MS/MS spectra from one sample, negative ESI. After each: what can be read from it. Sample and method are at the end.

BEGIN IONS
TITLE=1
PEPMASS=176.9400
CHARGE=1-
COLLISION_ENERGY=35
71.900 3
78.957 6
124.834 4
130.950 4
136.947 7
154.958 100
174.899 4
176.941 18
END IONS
Reads as inorganic or metal-containing ion. Observed at 19.7 min.

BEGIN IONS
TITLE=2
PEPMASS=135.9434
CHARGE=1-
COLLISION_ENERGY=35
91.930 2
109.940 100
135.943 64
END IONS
Reads as inorganic or metal-containing ion. Observed at 20.7 min.

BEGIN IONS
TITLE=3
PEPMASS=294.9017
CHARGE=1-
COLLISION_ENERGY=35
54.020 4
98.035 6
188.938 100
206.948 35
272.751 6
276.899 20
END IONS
Reads as inorganic or metal-containing ion. Observed at 21.0 min.

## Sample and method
Source: Homo sapiens
Acquired on: Thermo Q Exactive Orbitrap
Run details: material: primary NK cells from blood; treatment: IL-2 and IL-15 stimulation; time: day 3
Title: Primary human and mouse NK cell metabolomics
